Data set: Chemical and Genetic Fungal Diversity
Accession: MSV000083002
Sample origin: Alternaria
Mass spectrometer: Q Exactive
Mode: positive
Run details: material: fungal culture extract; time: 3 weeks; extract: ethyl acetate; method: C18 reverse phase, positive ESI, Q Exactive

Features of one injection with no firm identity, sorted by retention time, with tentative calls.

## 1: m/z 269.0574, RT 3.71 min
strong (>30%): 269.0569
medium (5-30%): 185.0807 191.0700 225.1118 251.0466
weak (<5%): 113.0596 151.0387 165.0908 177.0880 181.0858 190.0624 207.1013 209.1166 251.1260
Losses from the precursor: H2O to 251.0466. Low-mass fragments fit 113.0596 C6H9O2+. No confident formula. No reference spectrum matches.

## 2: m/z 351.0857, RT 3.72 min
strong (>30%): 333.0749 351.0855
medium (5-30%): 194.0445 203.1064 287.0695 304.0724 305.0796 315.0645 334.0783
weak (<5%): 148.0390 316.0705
Likely formula C20H14O6 ([M+H]+, ion C20H15O6+).
Peaks: 287.0695: C19H11O3+; 304.0724: C19H12O4+•; 305.0796: C19H13O4+; 315.0645: C20H11O4+; 333.0749: C20H13O5+; 351.0855: C20H15O6+ precursor
Ranked candidates for C20H14O6 [M+H]+: 4,7,8,9,10-pentahydroxy-8,9-dihydro-7H-perylen-3-one, O=C1C=Cc2c3ccc(O)c4c3c(c3ccc(O)c1c23)C(O)C(O)C4O: 23%; Stemphyltoxin II, O=C1CCC2(O)c3c(ccc(O)c31)-c1ccc(O)c3c1C2C1OC1C3=O: 20%; Alteichin, O=C1CC(O)C2c3c(ccc(O)c31)-c1ccc(O)c3c1C2(O)C=CC3=O: 16%; none of these: 41%

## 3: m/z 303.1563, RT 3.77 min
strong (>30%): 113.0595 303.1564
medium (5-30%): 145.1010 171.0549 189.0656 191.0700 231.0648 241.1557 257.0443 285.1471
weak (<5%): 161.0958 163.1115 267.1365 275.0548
Ion formula probably C16H24NaO4+. This spectrum alone may not be enough to confirm it.

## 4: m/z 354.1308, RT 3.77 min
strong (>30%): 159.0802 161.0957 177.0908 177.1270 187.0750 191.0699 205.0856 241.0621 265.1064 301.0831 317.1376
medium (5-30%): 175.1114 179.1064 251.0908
Probably not a sample metabolite as such: calcium adduct ion, CaC11H26N2O8+.

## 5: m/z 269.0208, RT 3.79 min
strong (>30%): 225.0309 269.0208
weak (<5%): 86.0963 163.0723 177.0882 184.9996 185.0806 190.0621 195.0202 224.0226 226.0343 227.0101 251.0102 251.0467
Reads as metal adduct ion.

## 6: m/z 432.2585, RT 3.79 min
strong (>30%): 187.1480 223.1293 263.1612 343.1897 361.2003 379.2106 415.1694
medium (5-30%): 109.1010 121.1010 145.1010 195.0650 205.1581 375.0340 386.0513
Ion formula probably C21H38NO8+. This ion alone may not settle the call.
Peaks: 109.1010: C8H13+; 145.1010: C11H13+; 187.1480: C14H19+; 195.0650: C10H11O4+; 205.1581: C14H21O+; 343.1897: C21H27O4+; 361.2003: C21H29O5+; 379.2106: C21H31O6+

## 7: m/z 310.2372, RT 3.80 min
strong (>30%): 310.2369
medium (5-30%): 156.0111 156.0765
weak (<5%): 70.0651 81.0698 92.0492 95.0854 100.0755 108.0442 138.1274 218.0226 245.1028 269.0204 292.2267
Composition C18H32NO3+; not identified further. This scan alone may not settle the call.

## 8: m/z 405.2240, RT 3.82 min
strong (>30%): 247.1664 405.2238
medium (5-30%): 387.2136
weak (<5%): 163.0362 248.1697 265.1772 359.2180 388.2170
Likely formula C21H34O6 ([M+Na]+, ion C21H34NaO6+). Class: Prenol lipids.
Peaks: 163.0362: C7H8NaO3+; 247.1664: C14H24NaO2+; 265.1772: C14H26NaO3+; 387.2136: C21H32NaO5+; 405.2238: C21H34NaO6+ precursor
Ranked candidates for C21H34O6 [M+Na]+: BCA 6, CC(CCC(O)C(C)(C)O)C1=CCC(C)(O)C1CC1=C(O)C(O)CCC1=O: 10%; Bicycloalternarene B, CC(=CCCC(C)(O)C1CC2=C(CCC(O)C2=O)O1)CCC(O)C(C)(C)O: 5%; Bicycloalternarene A, CC(C)=CCCC(C)(O)C(O)CCC(C)(O)C1CC2=C(CCC(O)C2=O)O1: 4%; none of these: 81%
